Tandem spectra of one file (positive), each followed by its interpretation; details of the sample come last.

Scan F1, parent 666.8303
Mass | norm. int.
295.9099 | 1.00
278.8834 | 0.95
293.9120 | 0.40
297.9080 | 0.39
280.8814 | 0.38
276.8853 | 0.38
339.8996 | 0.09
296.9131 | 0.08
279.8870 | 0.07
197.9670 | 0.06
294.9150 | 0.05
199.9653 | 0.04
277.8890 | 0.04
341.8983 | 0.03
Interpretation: Likely inorganic or metal-containing ion. (p = 0.80). RT 2.2 min.

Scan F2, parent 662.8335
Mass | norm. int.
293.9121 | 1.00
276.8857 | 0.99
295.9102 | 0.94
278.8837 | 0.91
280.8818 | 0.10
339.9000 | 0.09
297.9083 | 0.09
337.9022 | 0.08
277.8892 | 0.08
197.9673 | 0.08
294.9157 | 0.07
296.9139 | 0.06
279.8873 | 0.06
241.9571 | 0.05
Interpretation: Likely inorganic or metal-containing ion. (p = 0.80). RT 2.3 min.

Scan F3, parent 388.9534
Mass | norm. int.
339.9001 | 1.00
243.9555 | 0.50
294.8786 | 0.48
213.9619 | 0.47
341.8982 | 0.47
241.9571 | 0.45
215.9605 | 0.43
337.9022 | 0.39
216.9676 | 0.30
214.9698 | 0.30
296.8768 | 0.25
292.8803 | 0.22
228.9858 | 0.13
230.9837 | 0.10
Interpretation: Likely inorganic or metal-containing ion. (p = 0.80). RT 2.3 min.

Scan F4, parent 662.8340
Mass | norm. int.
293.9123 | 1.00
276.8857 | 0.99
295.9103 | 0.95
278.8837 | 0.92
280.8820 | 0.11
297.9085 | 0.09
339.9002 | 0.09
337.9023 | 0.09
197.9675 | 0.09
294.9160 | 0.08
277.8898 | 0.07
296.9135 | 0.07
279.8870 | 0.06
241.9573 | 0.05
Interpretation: Likely inorganic or metal-containing ion. (p = 0.80). RT 2.4 min.

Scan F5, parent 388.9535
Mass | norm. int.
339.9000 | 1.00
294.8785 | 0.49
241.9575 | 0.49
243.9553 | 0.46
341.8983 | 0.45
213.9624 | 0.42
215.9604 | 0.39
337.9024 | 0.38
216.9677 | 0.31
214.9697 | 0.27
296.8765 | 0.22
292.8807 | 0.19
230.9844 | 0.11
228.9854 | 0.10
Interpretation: Likely inorganic or metal-containing ion. (p = 0.80). RT 2.4 min.

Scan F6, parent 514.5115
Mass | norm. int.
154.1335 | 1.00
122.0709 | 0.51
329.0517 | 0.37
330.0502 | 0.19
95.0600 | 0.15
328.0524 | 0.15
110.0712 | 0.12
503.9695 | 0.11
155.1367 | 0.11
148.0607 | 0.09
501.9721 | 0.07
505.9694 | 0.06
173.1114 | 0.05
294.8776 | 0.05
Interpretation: Small ions: 154.1335 C8H16N3+, 122.0709 C6H8N3+, 110.0712 C5H8N3+, 95.0600 C5H7N2+. RT 2.5 min.

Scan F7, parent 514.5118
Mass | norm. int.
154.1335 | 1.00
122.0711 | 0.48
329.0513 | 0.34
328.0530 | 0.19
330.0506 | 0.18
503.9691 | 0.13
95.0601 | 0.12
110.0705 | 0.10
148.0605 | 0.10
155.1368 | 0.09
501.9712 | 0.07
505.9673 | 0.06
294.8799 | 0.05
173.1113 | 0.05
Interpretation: Small ions: 154.1335 C8H16N3+, 148.0605 C5H10NO4+, 122.0711 C6H8N3+, 110.0705 C5H8N3+, 95.0601 C5H7N2+. RT 2.5 min.

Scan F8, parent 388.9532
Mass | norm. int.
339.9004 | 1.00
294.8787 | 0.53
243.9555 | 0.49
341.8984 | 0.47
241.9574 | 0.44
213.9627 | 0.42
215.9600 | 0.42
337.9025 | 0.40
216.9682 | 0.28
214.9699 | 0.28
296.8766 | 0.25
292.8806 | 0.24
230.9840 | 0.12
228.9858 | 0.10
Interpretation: Likely inorganic or metal-containing ion. (p = 0.80). RT 2.5 min.

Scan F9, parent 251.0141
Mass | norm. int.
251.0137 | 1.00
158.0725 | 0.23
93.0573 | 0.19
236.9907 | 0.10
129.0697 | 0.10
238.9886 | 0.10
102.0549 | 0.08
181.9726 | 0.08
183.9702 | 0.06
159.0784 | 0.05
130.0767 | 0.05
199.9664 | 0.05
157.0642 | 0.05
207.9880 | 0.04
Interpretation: No confident match or formula. RT 2.6 min.

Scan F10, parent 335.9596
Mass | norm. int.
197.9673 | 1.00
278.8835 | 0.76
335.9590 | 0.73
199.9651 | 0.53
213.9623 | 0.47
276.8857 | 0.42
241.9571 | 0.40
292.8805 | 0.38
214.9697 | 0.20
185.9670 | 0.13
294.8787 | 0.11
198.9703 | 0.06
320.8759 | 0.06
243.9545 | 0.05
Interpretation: Likely inorganic or metal-containing ion. (p = 0.80). RT 2.7 min.

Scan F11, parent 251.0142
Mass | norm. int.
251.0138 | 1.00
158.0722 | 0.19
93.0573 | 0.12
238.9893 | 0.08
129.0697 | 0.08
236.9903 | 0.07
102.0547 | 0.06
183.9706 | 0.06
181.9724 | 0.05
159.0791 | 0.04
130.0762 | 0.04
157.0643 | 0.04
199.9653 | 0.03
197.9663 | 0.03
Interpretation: Unassigned. RT 2.7 min.

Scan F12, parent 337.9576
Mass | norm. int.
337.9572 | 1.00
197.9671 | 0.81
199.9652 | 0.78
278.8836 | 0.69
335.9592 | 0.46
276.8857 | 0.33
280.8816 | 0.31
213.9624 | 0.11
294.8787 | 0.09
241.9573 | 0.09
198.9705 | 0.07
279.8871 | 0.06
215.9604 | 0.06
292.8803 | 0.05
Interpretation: Likely inorganic or metal-containing ion. (p = 0.80). RT 2.7 min.

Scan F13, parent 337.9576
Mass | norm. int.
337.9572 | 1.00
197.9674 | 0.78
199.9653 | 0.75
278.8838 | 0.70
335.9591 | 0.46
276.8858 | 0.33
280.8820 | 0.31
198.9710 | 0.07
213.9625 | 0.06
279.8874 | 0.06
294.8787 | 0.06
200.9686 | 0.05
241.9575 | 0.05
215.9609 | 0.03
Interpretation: Likely inorganic or metal-containing ion. (p = 0.80). RT 2.7 min.

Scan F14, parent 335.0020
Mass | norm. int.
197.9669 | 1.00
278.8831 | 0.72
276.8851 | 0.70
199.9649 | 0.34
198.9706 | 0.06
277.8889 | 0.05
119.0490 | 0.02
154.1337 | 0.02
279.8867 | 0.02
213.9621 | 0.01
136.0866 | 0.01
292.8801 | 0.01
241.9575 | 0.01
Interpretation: Likely inorganic or metal-containing ion. (p = 0.80). RT 2.9 min.

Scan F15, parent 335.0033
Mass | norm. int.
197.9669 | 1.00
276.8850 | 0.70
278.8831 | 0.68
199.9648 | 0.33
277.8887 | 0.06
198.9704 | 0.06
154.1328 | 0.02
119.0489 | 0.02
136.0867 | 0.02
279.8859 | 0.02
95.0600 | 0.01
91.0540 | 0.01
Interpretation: Likely inorganic or metal-containing ion. (p = 0.80). RT 2.9 min.

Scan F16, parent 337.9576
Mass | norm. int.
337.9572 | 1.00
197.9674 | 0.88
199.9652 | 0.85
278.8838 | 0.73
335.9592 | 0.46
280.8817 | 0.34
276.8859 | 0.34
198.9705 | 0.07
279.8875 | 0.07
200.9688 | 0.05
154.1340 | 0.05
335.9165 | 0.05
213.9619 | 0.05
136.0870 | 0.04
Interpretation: Likely inorganic or metal-containing ion. (p = 0.80). RT 3.1 min.

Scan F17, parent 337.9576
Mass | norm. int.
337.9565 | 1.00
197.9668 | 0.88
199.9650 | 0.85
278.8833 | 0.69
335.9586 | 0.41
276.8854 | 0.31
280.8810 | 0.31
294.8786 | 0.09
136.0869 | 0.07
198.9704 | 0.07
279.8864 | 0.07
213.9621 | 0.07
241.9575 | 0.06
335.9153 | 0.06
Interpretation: Likely inorganic or metal-containing ion. (p = 0.80). RT 3.1 min.

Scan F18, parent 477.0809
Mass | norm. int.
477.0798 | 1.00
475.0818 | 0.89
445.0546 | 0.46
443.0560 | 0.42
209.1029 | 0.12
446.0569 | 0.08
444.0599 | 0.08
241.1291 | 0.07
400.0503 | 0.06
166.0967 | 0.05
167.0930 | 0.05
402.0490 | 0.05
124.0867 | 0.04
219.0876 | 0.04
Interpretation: Losses from the precursor: CH4O to 445.0546. Small ions: 166.0967 C8H12N3O+. RT 3.2 min.

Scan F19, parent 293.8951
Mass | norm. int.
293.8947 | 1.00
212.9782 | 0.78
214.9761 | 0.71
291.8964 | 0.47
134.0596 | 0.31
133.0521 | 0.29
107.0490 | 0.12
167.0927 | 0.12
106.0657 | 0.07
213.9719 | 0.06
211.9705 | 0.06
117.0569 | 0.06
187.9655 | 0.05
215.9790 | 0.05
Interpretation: Likely inorganic or metal-containing ion. (p = 0.80). RT 3.4 min.

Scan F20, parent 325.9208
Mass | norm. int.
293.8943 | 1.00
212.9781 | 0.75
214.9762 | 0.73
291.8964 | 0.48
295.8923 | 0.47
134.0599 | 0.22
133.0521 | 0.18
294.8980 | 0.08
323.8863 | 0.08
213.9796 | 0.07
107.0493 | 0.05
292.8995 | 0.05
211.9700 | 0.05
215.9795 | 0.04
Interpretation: Likely inorganic or metal-containing ion. (p = 0.80). RT 3.4 min.

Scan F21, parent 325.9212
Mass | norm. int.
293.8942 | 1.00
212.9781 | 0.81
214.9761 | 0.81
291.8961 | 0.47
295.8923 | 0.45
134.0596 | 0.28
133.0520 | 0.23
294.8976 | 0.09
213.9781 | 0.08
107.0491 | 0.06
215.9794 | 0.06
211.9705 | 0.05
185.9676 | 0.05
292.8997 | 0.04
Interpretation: Likely inorganic or metal-containing ion. (p = 0.80). RT 3.5 min.

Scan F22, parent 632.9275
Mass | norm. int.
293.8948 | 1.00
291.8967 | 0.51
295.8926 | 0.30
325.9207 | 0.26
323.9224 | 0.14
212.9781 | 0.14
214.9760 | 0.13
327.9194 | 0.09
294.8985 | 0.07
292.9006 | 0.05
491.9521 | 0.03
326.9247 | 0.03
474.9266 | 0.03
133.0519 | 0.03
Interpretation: Likely inorganic or metal-containing ion. (p = 0.80). RT 3.5 min.

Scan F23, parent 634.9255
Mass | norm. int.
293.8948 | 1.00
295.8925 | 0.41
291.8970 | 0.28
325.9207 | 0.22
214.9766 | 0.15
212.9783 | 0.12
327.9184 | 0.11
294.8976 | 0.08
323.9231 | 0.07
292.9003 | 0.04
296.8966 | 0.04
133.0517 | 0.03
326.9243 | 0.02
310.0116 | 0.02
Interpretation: Likely inorganic or metal-containing ion. (p = 0.80). RT 3.6 min.

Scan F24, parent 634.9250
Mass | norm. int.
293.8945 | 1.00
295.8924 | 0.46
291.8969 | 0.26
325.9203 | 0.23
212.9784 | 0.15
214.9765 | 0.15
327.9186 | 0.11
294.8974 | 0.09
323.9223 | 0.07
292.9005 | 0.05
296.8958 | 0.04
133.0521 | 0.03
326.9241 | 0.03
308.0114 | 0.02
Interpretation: Likely inorganic or metal-containing ion. (p = 0.80). RT 3.6 min.

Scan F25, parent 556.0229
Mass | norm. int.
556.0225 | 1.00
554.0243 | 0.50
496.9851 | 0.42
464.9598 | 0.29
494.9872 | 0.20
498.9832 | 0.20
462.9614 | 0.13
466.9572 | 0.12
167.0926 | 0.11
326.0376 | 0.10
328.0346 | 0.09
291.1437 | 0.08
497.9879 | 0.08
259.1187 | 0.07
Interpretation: Losses from the precursor: C3H9NO2 to 464.9598. RT 3.9 min.

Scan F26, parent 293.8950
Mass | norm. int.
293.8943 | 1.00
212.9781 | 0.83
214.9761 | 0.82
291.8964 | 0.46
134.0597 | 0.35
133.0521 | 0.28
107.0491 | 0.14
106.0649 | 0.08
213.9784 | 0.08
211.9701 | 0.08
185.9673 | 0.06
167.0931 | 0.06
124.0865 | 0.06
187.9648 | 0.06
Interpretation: Likely inorganic or metal-containing ion. (p = 0.80). RT 4.0 min.

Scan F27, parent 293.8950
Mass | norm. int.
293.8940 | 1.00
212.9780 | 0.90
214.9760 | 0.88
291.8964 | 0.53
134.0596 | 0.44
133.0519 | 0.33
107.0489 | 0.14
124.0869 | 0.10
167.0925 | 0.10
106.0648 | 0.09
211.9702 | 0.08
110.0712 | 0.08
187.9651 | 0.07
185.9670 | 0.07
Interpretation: Likely inorganic or metal-containing ion. (p = 0.80). RT 4.0 min.

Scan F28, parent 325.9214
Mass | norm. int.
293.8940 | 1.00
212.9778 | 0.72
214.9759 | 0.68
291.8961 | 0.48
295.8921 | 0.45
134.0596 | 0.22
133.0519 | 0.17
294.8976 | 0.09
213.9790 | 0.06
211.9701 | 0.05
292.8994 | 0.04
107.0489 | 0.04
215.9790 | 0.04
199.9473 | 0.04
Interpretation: Likely inorganic or metal-containing ion. (p = 0.80). RT 4.0 min.

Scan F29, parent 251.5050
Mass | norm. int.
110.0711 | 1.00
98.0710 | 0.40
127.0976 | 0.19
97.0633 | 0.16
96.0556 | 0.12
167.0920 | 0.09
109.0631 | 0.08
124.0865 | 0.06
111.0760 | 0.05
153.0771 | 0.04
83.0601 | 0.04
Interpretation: No confident match or formula. RT 4.0 min.

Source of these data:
Organism or sample type: Suberea (sponge)
Study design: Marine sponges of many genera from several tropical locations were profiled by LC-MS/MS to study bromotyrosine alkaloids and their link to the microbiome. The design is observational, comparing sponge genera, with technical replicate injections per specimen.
Extract: dichloromethane-methanol (1:1)
Material: frozen sponge tissue
Setting: Solomon Islands
Method: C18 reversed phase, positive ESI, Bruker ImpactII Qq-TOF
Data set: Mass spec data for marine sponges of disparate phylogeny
Tags: Marine sponge, Natural products
Repository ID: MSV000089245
